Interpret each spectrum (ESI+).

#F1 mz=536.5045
262.2540 999 = C18H32N+
282.2798 742 = C18H36NO+
280.2634 283 = C18H34NO+
299.3045 252
534.5948 165
250.2555 154
263.2548 136
283.2851 113
281.2725 86
363.1726 71
307.1059 58
534.5374 53
A weak lead: Cer 34:2;O2, C34H65NO3, [M+H]+. RT 659 s.

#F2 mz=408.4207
408.4205 999 = C27H54NO+ (precursor)
156.1382 255 = C9H18NO+
157.1417 38
115.9649 17
191.1787 16 = C14H23+
Ion formula probably C27H54NO+. RT 662 s.
Possible structures for C27H53NO [M+H]+ (probability): N-pentyldocos-11-enamide, CCCCCCCCCCC=CCCCCCCCCCC(=O)NCCCCC: 0.33; something else: 0.67

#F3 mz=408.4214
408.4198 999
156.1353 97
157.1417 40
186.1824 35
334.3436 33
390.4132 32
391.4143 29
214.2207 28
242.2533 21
Ion formula probably C27H54NO+. A better scan would help confirm this. RT 666 s.

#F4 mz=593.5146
313.2747 999 = C19H37O3+
337.2742 795 = C21H37O3+
314.2779 222
338.2781 219
575.5059 208
109.1015 160 = C8H13+
263.2386 134
239.2379 98 = C16H31O+
95.0849 94 = C7H11+
576.5082 89
121.1020 72 = C9H13+
245.2293 68
161.1330 67 = C12H17+
310.3121 61
133.1028 54
149.1312 46
135.1184 45
339.2812 41
257.2508 39
179.1795 33
173.1325 32
327.3348 32
Ion formula probably C37H69O5+. RT 671 s.

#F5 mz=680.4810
607.3911 999 = C38H56O4P+ loss of C4H11N
551.3285 743 = C34H48O4P+
495.2661 733 = C30H40O4P+
663.4525 543 = C42H64O4P+ loss of NH3
664.4545 320
608.3977 319 = C38H57O4P+•
552.3340 309
496.2675 271
677.4065 136
439.2052 120
678.4365 81
551.2688 55
665.4677 51
553.3236 48
609.3990 45
677.4825 43
607.2899 41
[M+NH4]+ of C42H63O4P, probably Tris(2,4-di-tert-butylphenyl)phosphate, CC(C)(C)c1ccc(OP(=O)(Oc2ccc(C(C)(C)C)cc2C(C)(C)C)Oc2ccc(C(C)(C)C)cc2C(C)(C)C)c(C(C)(C)C)c1. Likely class: Organic phosphoric acids and derivatives. RT 710 s.
Possible structures for C42H63O4P [M+NH4]+ (probability): Tris(2,4-di-tert-butylphenyl)phosphate, CC(C)(C)c1ccc(OP(=O)(Oc2ccc(C(C)(C)C)cc2C(C)(C)C)Oc2ccc(C(C)(C)C)cc2C(C)(C)C)c(C(C)(C)C)c1: 0.80; something else: 0.20

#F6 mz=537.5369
282.2798 999 = C18H36NO+
299.3058 221 = C18H39N2O+
283.2823 213
281.2963 165 = C18H37N2+
535.3214 50
300.3091 48
537.5394 45 = C34H69N2O2+ (precursor)
254.2482 22
[M+H]+ of C34H68N2O2; a weak lead is N-[2-(hexadecanoylamino)ethyl]hexadecanamide, CCCCCCCCCCCCCCCC(=O)NCCNC(=O)CCCCCCCCCCCCCCC or something close to it. Likely class: Fatty Acyls. RT 717 s.
Possible structures for C34H68N2O2 [M+H]+ (probability): N-[2-(hexadecanoylamino)ethyl]hexadecanamide, CCCCCCCCCCCCCCCC(=O)NCCNC(=O)CCCCCCCCCCCCCCC: 0.68; something else: 0.32

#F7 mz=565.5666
310.3115 999 = C20H40NO+
282.2798 853 = C18H36NO+
299.3055 178 = C18H39N2O+
327.3368 169 = C20H43N2O+
283.2849 166
311.3146 151
281.2941 146
309.3258 137 = C20H41N2+
300.3127 78
565.5630 73 = C36H73N2O2+ (precursor)
328.3447 56
563.3749 52
284.2924 38
226.9493 25
312.3169 25
[M+H]+ of C36H72N2O2; a weak lead is N-[2-(hexadecanoylamino)ethyl]octadecanamide, CCCCCCCCCCCCCCCCCC(=O)NCCNC(=O)CCCCCCCCCCCCCCC or something close to it. Likely class: Fatty Acyls. RT 784 s.
Possible structures for C36H72N2O2 [M+H]+ (probability): N-[2-(hexadecanoylamino)ethyl]octadecanamide, CCCCCCCCCCCCCCCCCC(=O)NCCNC(=O)CCCCCCCCCCCCCCC: 0.64; something else: 0.36

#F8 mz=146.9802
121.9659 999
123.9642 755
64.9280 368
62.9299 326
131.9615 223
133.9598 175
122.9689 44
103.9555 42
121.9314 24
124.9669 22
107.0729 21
Likely inorganic or metal-containing ion. RT 787 s.

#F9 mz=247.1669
124.0870 999 = C6H10N3+
148.0869 263 = C8H10N3+ loss of C4H9N3
107.0605 100 = C6H7N2+
165.1141 96 = C8H13N4+ loss of C4H6N2
125.0904 65
83.0605 35
149.0872 26
189.1109 20
Ion formula probably C12H19N6+. RT 790 s.

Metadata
Source given for the study: food metagenome
MS platform: maXis
Method: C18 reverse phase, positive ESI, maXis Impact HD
Extract: ethanol-water
Material: food
Dataset: GFOP - Food - Plate1-26;28
